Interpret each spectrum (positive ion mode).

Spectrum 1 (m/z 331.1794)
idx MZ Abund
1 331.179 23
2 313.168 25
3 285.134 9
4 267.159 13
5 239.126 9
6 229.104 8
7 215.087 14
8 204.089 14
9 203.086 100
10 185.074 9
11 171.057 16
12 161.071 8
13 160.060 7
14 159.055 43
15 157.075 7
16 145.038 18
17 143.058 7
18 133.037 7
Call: Mass differences fit H2O to 313.168. Ranked ion formulas (unconfirmed): C15H28N2O4P+ 0.08. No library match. Retention time: 239 s.

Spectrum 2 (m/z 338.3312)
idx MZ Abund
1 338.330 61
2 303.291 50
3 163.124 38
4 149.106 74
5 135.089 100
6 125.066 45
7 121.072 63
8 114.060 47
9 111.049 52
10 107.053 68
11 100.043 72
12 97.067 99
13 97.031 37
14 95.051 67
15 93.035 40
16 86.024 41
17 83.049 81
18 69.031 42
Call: Fragments with one fitting formula: 86.024 C3H4NO2+, 83.049 C5H7O+. No formula scored well. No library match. Retention time: 410 s.

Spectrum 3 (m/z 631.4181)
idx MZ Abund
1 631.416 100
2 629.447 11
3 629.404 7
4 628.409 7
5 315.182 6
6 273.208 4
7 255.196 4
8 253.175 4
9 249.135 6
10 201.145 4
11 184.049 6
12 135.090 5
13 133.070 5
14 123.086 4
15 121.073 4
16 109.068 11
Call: Ion formula probably C35H60NaO8+. This scan alone may not settle the call. Retention time: 372 s.

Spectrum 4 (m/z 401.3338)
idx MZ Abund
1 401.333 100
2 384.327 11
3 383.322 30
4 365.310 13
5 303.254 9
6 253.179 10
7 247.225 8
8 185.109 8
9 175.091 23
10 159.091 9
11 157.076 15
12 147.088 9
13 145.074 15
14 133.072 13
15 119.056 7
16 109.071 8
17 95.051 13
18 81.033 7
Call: Mass differences fit H2O to 383.322. Fragments with one fitting formula: 157.076 C10H9N2+, 81.033 C5H5O+. No formula scored well. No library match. Retention time: 400 s.

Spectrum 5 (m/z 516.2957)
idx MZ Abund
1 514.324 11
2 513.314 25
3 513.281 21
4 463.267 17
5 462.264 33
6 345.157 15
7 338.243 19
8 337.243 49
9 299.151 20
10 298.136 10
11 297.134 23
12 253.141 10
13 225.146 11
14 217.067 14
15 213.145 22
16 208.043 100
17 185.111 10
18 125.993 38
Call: Mass differences fit 3 H2O to 462.264. No formula scored well. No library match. Retention time: 221 s.

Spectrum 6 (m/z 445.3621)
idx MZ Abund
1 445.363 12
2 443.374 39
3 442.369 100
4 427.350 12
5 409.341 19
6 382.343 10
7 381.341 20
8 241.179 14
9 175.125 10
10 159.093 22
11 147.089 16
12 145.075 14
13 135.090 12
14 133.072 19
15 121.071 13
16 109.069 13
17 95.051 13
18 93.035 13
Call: Mass differences fit H2O to 427.350, 2 H2O to 409.341. No formula scored well. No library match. Retention time: 395 s.

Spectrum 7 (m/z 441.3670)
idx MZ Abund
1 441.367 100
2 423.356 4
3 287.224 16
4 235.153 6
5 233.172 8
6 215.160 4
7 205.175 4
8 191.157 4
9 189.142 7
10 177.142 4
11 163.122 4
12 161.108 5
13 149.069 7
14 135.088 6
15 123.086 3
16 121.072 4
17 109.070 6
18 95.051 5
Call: Mass differences fit H2O to 423.356. No formula scored well. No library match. Retention time: 396 s.

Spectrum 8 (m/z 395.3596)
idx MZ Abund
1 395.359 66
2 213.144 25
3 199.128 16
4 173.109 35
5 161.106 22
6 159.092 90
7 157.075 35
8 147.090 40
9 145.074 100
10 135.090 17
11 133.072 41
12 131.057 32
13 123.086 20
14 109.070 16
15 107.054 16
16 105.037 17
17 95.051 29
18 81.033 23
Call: Fragments with one fitting formula: 159.092 C10H11N2+, 81.033 C5H5O+. Possible markers: 159.092 (tryptophan immonium). No formula scored well. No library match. Retention time: 414 s.

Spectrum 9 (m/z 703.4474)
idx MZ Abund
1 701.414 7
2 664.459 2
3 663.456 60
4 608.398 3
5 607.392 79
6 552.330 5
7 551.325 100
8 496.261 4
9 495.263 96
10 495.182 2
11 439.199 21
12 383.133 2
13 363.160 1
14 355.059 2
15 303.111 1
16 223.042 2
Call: Fragment formulas: 663.456 C42H64O4P+, 607.392 C38H56O4P+, 551.325 C32H49NaO4P+, 495.263 C28H41NaO4P+, 439.199 C24H33NaO4P+. Ion formula probably C42H65NaO5P+. Estimated probability 0.87. Retention time: 506 s.

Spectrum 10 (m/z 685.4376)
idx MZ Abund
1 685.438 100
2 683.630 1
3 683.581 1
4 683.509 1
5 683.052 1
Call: Ion formula C42H63NaO4P+; adduct and structure open. Another ion of the same compound would help confirm this. Retention time: 495 s.

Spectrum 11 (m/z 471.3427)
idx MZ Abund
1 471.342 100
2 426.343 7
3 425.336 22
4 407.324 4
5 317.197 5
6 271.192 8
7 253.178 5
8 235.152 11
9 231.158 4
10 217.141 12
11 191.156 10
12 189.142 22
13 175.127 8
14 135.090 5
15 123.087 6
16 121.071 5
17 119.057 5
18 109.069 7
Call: Mass differences fit CH2O2 to 425.336. No formula scored well. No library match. Retention time: 308 s.

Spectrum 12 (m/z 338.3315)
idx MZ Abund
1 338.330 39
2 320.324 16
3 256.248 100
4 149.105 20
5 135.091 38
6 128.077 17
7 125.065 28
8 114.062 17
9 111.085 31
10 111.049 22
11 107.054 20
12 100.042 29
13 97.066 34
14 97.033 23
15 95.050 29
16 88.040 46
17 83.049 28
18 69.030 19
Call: Fragments with one fitting formula: 135.091 C8H11N2+, 83.049 C5H7O+. No formula scored well. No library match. Retention time: 435 s.

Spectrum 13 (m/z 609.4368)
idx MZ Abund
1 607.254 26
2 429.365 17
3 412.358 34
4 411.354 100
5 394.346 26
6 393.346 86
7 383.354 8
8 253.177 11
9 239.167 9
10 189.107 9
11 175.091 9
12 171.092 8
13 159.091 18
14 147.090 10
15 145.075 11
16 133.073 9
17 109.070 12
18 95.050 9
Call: Ion formula probably C35H61O8+. Another ion of the same compound would help confirm this. Much of the strong signal is not assigned to this ion. Retention time: 371 s.

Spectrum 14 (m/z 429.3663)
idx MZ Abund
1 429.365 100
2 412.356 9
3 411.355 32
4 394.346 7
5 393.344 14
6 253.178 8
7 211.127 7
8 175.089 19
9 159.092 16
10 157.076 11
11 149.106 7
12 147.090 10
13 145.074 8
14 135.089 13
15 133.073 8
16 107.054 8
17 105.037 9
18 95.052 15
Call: Mass differences fit H2O to 411.355, 2 H2O to 393.344. Fragments with one fitting formula: 157.076 C10H9N2+. No formula scored well. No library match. Retention time: 414 s.

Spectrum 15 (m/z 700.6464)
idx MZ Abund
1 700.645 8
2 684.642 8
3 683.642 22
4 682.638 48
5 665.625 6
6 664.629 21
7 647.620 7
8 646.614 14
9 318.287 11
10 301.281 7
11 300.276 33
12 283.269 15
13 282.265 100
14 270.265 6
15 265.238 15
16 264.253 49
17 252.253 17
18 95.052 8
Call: Mass differences fit 3 H2O to 646.614. Ion formula probably C42H86NO6+. This scan alone may not settle the call. Much of the strong signal is not assigned to this ion. Retention time: 430 s.

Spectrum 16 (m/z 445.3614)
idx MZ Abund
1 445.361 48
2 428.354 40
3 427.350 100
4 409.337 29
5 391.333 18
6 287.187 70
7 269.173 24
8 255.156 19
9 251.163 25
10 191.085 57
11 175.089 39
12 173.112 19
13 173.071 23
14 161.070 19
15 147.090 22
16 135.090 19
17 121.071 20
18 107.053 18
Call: Mass differences fit H2O to 427.350. No formula scored well. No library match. Retention time: 328 s.

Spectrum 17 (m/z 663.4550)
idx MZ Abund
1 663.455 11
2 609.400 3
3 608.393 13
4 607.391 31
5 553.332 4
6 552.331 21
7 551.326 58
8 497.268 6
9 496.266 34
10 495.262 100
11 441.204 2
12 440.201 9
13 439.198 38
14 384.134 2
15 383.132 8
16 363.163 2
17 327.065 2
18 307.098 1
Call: Mass differences fit C4H8 to 607.391. Ion formula C42H64O4P+; adduct and structure open. This scan alone may not settle the call. Retention time: 503 s.

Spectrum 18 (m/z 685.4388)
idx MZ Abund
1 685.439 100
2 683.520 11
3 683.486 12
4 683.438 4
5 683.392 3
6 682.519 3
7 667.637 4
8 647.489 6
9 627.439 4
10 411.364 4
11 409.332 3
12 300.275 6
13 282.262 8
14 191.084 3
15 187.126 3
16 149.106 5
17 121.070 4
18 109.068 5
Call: Ion formula probably C42H63NaO4P+. Another ion of the same compound would help confirm this. Retention time: 429 s.

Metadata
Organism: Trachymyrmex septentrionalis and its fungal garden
Mass spectrometer: impact HD
Study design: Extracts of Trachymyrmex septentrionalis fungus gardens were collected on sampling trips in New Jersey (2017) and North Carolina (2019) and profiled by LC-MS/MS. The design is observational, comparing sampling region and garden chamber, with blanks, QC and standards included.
Material: fungus garden
Latitude and longitude as deposited: 39.78 N, 74.63 W
Extract: dichloromethane:methanol 2:1
Project: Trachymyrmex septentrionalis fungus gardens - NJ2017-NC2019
